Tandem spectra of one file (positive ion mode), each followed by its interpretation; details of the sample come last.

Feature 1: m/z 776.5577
strong (>30%): 385.2745 776.5589 [C45H79NO7P+ (precursor)]
medium (5-30%): 392.2927 [C20H43NO4P+] 635.5387
weak (<5%): 184.0736 294.3164 307.3004 466.3307 508.2815 [C27H43NO6P+] 758.5414
Result: A weak lead: PE O-40:7, C45H78NO7P, [M+H]+. Estimated probability 0.51. tR 7.2 min.

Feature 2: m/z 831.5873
strong (>30%): 831.5912 [C44H84N2O10P+ (precursor)]
medium (5-30%): 184.0736 [C5H15NO4P+]
weak (<5%): 185.0765 198.0904 [C6H17NO4P+] 467.3585 506.3627 [C26H53NO6P+] 528.3480 [C28H51NO6P+] 772.5636 [C43H81O9P+•] 773.6227 828.9404
Result: Likely the lipid PC 36:4;O2 (C44H80NO10P, [M+NH4]+). This scan alone may not settle the call. Estimated probability 0.74. tR 7.1 min.

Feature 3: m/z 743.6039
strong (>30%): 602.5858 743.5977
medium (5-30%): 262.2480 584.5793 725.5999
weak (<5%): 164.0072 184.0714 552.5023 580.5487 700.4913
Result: Losses from the precursor: H2O to 725.5999, C2H8NO4P to 602.5858. tR 7.4 min.

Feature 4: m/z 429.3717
strong (>30%): 165.0906 [C10H13O2+] 429.3719 [C29H49O2+ (precursor)]
medium (5-30%): 163.1134 177.0918 [C11H13O2+] 179.1096 193.0197 195.0343 205.1203
weak (<5%): 175.1159 289.2300
Result: Ion C29H49O2+, likely [M+H]+ of C29H48O2; structure open. This scan alone may not settle the call. Estimated probability 0.77. tR 7.5 min.
Candidates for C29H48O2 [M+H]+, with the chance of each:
  Cc1c(C)c2c(c(C)c1O)CCC(C)(C=CCC(C)CCCC(C)CCCC(C)C)O2, p=0.20
  C=C(C)C(CCC(C)CCCC(C)C)CCC1(C)CCc2c(C)c(O)c(C)c(C)c2O1, p=0.03
  other, p=0.77

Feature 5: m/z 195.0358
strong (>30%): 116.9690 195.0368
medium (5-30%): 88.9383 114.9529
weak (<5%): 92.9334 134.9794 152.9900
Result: Reads as inorganic or metal-containing ion. Estimated probability 0.80. tR 7.6 min.

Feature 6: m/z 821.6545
strong (>30%): 184.0736 [C5H15NO4P+] 810.5986
medium (5-30%): 125.0005 [C2H6O4P+] 185.0774
weak (<5%): 166.0623 184.8568 506.3621 524.3724 526.3273
Result: Likely the lipid SM 43:5;O2 (C48H89N2O6P, [M+H]+). Estimated probability 0.78. tR 6.8 min.

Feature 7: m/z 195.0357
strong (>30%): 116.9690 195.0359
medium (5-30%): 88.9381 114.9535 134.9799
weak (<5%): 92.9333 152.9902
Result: Reads as inorganic or metal-containing ion. Estimated probability 0.80. tR 7.0 min.

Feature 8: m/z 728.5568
strong (>30%): 337.2746 [C21H37O3+] 728.5566 [C41H79NO7P+ (precursor)]
medium (5-30%): 392.2929 [C20H43NO4P+] 587.5407 [C39H71O3+]
weak (<5%): 294.3164 307.3015 [C21H39O+] 339.2890 [C21H39O3+] 390.2773 [C20H41NO4P+] 460.2818 [C23H43NO6P+] 726.2488
Result: A weak lead: PE O-36:3, C41H78NO7P, [M+H]+. Estimated probability 0.52. tR 7.4 min.

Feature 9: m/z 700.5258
strong (>30%): 337.2741 [C21H37O3+] 700.5265 [C39H75NO7P+ (precursor)]
medium (5-30%): 364.2631 460.2836 [C23H43NO6P+] 559.5086 [C37H67O3+]
weak (<5%): 263.2381 [C18H31O+] 266.2854 311.2596 [C19H35O3+] 313.2777 541.4882
Result: A weak lead: PE O-34:3, C39H74NO7P, [M+H]+. Estimated probability 0.58. tR 6.8 min.

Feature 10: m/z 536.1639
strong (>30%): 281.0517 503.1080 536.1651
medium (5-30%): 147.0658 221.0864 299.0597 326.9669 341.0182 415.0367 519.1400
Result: Reads as siloxane background ion. Estimated probability 0.95. tR 6.9 min.

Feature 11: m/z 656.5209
strong (>30%): 311.2613 [C22H33N+•] 337.2740 [C21H37O3+] 621.4885 [C41H65O4+] 639.4970 [C41H67O5+] 656.5283 [C41H70NO5+ (precursor)]
medium (5-30%): 171.1170 [C13H15+] 267.2171 335.2597 [C21H35O3+] 361.2796 591.3635
Result: The ion is C41H70NO5+. Class: Glycerolipids. This scan alone may not settle the call. Estimated probability 0.95. tR 6.9 min.

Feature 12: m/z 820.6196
strong (>30%): 820.6213 [C48H87NO7P+ (precursor)]
medium (5-30%): 184.0739 [C5H15NO4P+] 762.6010
weak (<5%): 125.0004 818.0186
Result: Ion C48H87NO7P+, likely [M+H]+ of C48H86NO7P; structure open. Class: Glycerophospholipids. Estimated probability 0.82. tR 7.1 min.

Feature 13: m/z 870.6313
strong (>30%): 870.6343 [C50H90NNaO7P+ (precursor)]
medium (5-30%): 184.0733 811.5600 [C47H81NaO7P+] 812.6133 [C50H85O6P+•]
weak (<5%): 665.5922 687.5690 810.5441 811.6509 817.3958 867.9230
Result: Likely the lipid PC O-42:6 (C50H90NO7P, [M+Na]+). Estimated probability 0.86. tR 7.5 min.

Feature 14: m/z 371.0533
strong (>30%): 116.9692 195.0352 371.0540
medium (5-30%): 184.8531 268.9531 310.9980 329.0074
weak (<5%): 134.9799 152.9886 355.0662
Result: Reads as metal adduct ion. Estimated probability 0.78. tR 7.5 min.

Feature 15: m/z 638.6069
strong (>30%): 638.6079 [C40H80NO4+ (precursor)]
medium (5-30%): 283.2637 [C18H35O2+] 311.2957 [C20H39O2+]
Result: The ion is C40H80NO4+. Estimated probability 0.95. tR 7.2 min.

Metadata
Organism: Homo sapiens
Run details: method: QTOF positive mode; material: plasma
Data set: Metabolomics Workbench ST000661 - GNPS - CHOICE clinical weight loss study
Keywords: Metabolomics Workbench, ST000661, MS analysis
